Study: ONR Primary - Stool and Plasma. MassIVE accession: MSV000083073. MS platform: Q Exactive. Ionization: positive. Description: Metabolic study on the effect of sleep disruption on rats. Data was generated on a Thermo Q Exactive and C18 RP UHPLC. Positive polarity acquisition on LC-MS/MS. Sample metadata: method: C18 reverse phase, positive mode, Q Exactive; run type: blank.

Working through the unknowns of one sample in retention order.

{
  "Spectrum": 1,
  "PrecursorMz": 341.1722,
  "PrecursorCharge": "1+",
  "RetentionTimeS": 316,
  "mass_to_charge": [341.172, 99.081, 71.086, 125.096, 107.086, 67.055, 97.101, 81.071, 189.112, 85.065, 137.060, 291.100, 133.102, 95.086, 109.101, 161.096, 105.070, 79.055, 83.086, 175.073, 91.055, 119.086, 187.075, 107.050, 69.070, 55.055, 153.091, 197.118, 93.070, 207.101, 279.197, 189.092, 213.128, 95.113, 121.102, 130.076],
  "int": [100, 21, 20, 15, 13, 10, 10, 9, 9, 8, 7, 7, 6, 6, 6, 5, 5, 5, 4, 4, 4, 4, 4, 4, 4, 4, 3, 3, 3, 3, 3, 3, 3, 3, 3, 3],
  "annotation": ["C19H26NaO4+ (precursor)", "C6H11O+", "C5H11+", "C8H13O+", "C8H11+", "C5H7+", "C7H13+", "C6H9+", "C9H17O4+ (loss of C10H9Na)", "C5H9O+", "C8H9O2+", "", "C10H13+", "C7H11+", "C8H13+", "C11H13O+ (loss of C8H13NaO3)", "C8H9+", "C6H7+", "C6H11+", "C9H12NaO2+ (loss of C10H14O2)", "C7H7+", "C9H11+", "C12H11O2+ (loss of C7H15NaO2)", "C7H7O+", "C5H9+", "C4H7+", "C9H13O2+ (loss of C10H13NaO2)", "C11H17O3+ (loss of C8H9NaO)", "C7H9+", "", "", "C12H13O2+ (loss of C7H13NaO2)", "C15H17O+ (loss of C4H9NaO3)", "", "C9H13+", ""]
}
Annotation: Best ion formula, uncertain: C19H26NaO4+. Possibly formed in the source. Confidence 0.72.

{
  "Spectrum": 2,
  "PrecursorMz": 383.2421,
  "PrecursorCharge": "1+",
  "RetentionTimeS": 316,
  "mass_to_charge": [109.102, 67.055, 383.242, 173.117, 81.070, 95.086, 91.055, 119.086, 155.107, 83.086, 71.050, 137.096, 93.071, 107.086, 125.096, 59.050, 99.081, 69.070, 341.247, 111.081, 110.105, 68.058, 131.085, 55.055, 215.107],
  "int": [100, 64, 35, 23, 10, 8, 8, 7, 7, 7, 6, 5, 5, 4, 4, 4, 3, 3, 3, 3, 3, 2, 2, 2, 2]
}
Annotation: Formula candidates: C21H35O6+ (score 0.64, explains 88%). Under C21H35O6+: fragment formulas: 173.117 C9H17O3+, 155.107 C9H15O2+, 137.096 C9H13O+, 119.086 C9H11+, 109.102 C8H13+, 107.086 C8H11+, 95.086 C7H11+, 93.071 C7H9+, 91.055 C7H7+, 83.086 C6H11+, 81.070 C6H9+, 71.050 C4H7O+, 67.055 C5H7+.

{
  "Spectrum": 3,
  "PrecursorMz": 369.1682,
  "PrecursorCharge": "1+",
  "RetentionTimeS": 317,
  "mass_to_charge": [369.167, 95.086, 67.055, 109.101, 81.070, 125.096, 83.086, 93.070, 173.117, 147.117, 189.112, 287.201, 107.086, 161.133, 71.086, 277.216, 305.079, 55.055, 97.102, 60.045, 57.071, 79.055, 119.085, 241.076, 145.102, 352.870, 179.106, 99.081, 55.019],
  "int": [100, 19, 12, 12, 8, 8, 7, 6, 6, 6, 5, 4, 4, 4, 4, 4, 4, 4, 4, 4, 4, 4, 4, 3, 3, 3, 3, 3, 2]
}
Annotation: Formula candidates: C16H26N4O4P+ (score 0.21, explains 71%). Low-mass fragments fit 161.133 C12H17+, 119.085 C9H11+, 109.101 C8H13+, 107.086 C8H11+, 99.081 C6H11O+, 97.102 C7H13+, 95.086 C7H11+, 93.070 C7H9+, 83.086 C6H11+, 81.070 C6H9+, 79.055 C6H7+, 71.086 C5H11+, 67.055 C5H7+.

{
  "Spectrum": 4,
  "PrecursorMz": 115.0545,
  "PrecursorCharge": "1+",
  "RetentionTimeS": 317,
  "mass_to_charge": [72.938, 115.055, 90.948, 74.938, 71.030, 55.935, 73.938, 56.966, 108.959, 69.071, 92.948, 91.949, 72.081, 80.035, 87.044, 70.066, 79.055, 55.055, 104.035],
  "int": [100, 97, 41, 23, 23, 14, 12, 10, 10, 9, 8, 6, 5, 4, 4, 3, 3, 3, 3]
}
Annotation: Unassigned.

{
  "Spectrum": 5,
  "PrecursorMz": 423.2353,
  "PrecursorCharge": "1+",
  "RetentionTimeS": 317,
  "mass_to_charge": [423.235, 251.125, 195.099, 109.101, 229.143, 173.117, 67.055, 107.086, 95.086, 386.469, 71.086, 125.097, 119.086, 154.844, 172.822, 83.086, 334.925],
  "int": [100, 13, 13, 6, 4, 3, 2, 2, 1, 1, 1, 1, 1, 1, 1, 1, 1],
  "annotation": ["C21H36NaO7+ (precursor)", "C12H20NaO4+ (loss of C9H16O3)", "C9H16NaO3+", "C8H13+", "C12H21O4+ (loss of C9H15NaO3)", "C9H17O3+", "C5H7+", "C8H11+", "C7H11+", "", "C5H11+", "C8H13O+", "C9H11+", "", "", "C6H11+", ""]
}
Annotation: Best ion formula, uncertain: C21H36NaO7+.

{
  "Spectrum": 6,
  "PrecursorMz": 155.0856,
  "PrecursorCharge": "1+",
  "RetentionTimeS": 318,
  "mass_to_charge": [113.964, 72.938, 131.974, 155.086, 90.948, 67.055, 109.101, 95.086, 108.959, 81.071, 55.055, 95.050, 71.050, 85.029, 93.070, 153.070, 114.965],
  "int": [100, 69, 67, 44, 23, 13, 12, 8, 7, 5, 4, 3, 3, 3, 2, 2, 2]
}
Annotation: Ion formula C12H11+; adduct and structure open. Possibly formed in the source. Some main peaks are unassigned, so the spectrum may be mixed.

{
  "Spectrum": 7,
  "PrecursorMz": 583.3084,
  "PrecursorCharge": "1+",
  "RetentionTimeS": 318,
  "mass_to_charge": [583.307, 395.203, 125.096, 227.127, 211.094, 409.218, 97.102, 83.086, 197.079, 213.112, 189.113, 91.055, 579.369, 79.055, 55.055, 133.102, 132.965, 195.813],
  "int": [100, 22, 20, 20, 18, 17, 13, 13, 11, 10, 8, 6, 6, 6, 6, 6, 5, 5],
  "annotation": ["C28H48NaO11+ (precursor)", "", "C8H13O+", "", "C9H16NaO4+", "", "C7H13+", "C6H11+", "C8H14NaO4+", "", "C9H17O4+", "C7H7+", "", "C6H7+", "C4H7+", "C10H13+", "", ""]
}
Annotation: Best ion formula, uncertain: C28H48NaO11+. Confidence 0.51.

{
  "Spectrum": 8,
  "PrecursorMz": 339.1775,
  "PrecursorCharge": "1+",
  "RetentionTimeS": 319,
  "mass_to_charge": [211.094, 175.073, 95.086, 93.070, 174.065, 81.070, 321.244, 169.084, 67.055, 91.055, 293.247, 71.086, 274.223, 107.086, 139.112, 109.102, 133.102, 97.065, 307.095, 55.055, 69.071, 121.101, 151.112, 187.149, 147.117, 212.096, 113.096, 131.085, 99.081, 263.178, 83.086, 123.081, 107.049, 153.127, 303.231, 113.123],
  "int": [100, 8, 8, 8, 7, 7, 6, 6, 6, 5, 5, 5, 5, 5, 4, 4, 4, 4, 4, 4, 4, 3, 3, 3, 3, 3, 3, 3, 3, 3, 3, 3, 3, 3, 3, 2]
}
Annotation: Formula candidates: C16H28NaO6+ (score 0.09, explains 75%). Low-mass fragments fit 95.086 C7H11+, 93.070 C7H9+, 91.055 C7H7+, 81.070 C6H9+.

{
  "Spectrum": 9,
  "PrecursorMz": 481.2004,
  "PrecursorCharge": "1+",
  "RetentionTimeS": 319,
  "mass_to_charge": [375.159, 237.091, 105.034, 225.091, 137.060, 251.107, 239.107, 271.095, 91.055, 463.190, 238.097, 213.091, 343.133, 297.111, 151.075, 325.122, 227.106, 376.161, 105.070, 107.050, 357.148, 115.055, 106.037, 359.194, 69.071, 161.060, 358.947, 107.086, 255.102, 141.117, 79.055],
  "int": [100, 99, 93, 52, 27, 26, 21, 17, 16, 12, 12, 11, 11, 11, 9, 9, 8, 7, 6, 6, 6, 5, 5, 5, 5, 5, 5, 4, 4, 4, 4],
  "annotation": ["C24H23O4+ (loss of C7H6O)", "C16H13O2+", "C7H5O+", "C15H13O2+", "C8H9O2+", "C17H15O2+", "C16H15O2+", "", "C7H7+", "C31H27O4+ (loss of H2O)", "", "C14H13O2+", "C23H19O3+ (loss of C8H10O2)", "", "C9H11O2+", "C23H17O2+ (loss of C8H12O3)", "C15H15O2+", "", "C8H9+", "C7H7O+", "", "C9H7+", "", "", "C5H9+", "C10H9O2+", "", "C8H11+", "C16H15O3+", "", ""]
}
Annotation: Likely formula C31H28O5 ([M+H]+, ion C31H29O5+). Confidence 0.77.

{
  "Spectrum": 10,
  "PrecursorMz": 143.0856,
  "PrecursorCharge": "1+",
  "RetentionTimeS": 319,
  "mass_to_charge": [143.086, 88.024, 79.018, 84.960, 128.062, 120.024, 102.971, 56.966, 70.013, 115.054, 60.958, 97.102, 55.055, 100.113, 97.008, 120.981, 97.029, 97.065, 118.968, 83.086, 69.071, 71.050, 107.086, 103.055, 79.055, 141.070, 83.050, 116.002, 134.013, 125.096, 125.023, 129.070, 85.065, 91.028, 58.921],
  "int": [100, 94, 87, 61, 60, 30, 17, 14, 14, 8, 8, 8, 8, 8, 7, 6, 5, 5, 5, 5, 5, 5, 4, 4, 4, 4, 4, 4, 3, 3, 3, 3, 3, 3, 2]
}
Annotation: Ion formula C11H11+; adduct and structure open. Possibly formed in the source. Some main peaks are unassigned, so the spectrum may be mixed.

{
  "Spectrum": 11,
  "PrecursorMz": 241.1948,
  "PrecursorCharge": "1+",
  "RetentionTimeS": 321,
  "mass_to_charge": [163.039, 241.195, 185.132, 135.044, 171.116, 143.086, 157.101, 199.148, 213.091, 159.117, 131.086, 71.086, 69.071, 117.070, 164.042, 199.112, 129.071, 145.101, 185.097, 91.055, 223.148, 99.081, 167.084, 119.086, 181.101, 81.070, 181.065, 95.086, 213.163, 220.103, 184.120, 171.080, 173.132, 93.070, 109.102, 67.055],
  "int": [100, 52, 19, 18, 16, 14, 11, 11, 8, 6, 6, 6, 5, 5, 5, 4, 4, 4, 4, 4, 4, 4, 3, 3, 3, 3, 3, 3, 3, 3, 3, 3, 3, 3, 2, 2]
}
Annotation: Best ion formula, uncertain: C18H25+.

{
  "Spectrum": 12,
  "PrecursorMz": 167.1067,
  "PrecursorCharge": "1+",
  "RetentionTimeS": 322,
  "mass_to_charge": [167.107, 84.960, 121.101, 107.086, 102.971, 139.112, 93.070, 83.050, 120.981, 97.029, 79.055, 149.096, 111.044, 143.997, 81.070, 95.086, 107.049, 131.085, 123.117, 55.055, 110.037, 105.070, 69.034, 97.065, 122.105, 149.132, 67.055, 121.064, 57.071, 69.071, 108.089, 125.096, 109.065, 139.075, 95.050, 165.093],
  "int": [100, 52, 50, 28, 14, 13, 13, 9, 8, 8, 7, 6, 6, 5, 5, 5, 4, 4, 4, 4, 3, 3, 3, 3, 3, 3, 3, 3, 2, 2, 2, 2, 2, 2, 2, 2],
  "annotation": ["C10H15O2+ (precursor)", "", "C9H13+ (loss of CH2O2)", "C8H11+ (loss of C2H4O2)", "", "C9H15O+ (loss of CO)", "C7H9+ (loss of C3H6O2)", "C5H7O+ (loss of C5H8O)", "", "C5H5O2+ (loss of C5H10)", "C6H7+ (loss of C4H8O2)", "C10H13O+ (loss of H2O)", "C6H7O2+ (loss of C4H8)", "", "C6H9+ (loss of C4H6O2)", "C7H11+ (loss of C3H4O2)", "C7H7O+ (loss of C3H8O)", "C10H11+ (loss of 2 H2O)", "C9H15+ (loss of CO2)", "C4H7+ (loss of C6H8O2)", "", "C8H9+ (loss of C2H6O2)", "C4H5O+ (loss of C6H10O)", "C6H9O+ (loss of C4H6O)", "", "", "C5H7+ (loss of C5H8O2)", "C8H9O+ (loss of C2H6O)", "C4H9+ (loss of C6H6O2)", "C5H9+ (loss of C5H6O2)", "", "C8H13O+ (loss of C2H2O)", "", "", "", ""]
}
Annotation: Ion formula C10H15O2+; adduct and structure open. Confidence 0.97.
Structure candidates for C10H14O2 [M+H]+, most likely first: Camphorquinone, CC12CCC(C(=O)C1=O)C2(C)C 0.20 | something else 0.80

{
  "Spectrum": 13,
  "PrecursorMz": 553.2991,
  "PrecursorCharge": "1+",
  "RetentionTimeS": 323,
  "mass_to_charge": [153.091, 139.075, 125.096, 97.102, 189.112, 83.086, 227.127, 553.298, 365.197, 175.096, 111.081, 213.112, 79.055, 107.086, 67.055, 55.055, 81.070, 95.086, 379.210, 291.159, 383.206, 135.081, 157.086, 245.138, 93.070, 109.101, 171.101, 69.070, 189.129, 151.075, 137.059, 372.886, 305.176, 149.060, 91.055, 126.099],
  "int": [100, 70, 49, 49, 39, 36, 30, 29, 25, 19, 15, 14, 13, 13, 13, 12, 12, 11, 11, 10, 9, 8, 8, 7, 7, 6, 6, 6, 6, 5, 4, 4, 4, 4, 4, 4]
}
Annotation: Low-mass fragments fit 157.086 C8H13O3+, 135.081 C9H11O+, 125.096 C8H13O+, 111.081 C7H11O+, 109.101 C8H13+, 107.086 C8H11+, 97.102 C7H13+, 95.086 C7H11+, 93.070 C7H9+, 83.086 C6H11+, 81.070 C6H9+, 79.055 C6H7+, 69.070 C5H9+, 67.055 C5H7+.

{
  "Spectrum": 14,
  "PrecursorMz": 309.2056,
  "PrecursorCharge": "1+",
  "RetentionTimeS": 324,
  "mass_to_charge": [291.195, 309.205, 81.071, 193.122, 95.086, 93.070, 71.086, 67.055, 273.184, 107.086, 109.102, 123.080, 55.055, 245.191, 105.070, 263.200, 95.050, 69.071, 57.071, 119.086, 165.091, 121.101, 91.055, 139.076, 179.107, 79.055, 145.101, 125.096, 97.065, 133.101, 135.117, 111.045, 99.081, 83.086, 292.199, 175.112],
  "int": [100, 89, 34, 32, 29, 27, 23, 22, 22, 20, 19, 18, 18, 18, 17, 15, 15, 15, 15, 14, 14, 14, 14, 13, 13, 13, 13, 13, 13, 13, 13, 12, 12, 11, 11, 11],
  "annotation": ["", "C18H29O4+ (precursor)", "C6H9+", "C12H17O2+ (loss of C6H12O2)", "C7H11+", "C7H9+", "C5H11+", "C5H7+", "", "C8H11+", "C8H13+", "C8H11O+ (loss of C10H18O3)", "C4H7+", "C17H25O+ (loss of CH2O2 + H2O)", "C8H9+", "C17H27O2+ (loss of CH2O2)", "C6H7O+", "C5H9+", "C4H9+", "C9H11+ (loss of C9H18O4)", "C10H13O2+ (loss of C8H16O2)", "C9H13+ (loss of C9H16O4)", "C7H7+", "C8H11O2+ (loss of C10H18O2)", "C11H15O2+ (loss of C7H14O2)", "C6H7+", "C11H13+ (loss of C7H16O4)", "C8H13O+ (loss of C10H16O3)", "C6H9O+", "C10H13+ (loss of C8H16O4)", "C10H15+ (loss of C8H14O4)", "C6H7O2+ (loss of C12H22O2)", "C6H11O+", "C6H11+", "", "C12H15O+ (loss of C6H14O3)"]
}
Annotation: Ion formula C18H29O4+; adduct and structure open. Confidence 1.00.

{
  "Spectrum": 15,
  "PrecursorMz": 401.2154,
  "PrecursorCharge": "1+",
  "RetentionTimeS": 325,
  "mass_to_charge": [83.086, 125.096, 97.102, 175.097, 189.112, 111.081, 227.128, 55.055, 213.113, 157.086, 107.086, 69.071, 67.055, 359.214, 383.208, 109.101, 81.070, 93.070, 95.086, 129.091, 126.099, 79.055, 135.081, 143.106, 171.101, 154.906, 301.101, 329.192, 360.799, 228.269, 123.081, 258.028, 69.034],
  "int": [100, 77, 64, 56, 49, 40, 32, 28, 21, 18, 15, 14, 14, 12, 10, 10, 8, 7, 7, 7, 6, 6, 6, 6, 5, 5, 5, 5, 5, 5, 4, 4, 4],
  "annotation": ["C6H11+", "C8H13O+", "C7H13+", "C8H15O4+", "C9H17O4+", "C7H11O+", "C12H19O4+ (loss of C8H14O4)", "C4H7+", "C11H17O4+ (loss of C9H16O4)", "C8H13O3+", "C8H11+", "C5H9+", "C5H7+", "", "C20H31O7+ (loss of H2O)", "C8H13+", "C6H9+", "C7H9+", "C7H11+", "C7H13O2+", "", "C6H7+", "C9H11O+", "", "C9H15O3+", "", "", "", "", "", "C8H11O+", "", ""]
}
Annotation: Best ion formula, uncertain: C20H33O8+. Confidence 0.70.

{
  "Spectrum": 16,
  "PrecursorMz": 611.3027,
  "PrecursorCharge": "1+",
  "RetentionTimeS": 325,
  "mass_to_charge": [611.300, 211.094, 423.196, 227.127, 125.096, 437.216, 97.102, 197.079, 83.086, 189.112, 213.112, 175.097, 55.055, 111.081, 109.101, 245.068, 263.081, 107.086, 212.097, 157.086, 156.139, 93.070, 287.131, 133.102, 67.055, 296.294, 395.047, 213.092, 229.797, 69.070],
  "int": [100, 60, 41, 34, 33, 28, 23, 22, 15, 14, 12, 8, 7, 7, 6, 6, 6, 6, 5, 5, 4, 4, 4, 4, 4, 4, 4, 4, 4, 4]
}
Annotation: Low-mass fragments fit 157.086 C8H13O3+, 156.139 C9H18NO+, 133.102 C10H13+, 125.096 C8H13O+, 111.081 C7H11O+, 109.101 C8H13+, 107.086 C8H11+, 97.102 C7H13+, 93.070 C7H9+, 83.086 C6H11+, 69.070 C5H9+, 67.055 C5H7+.
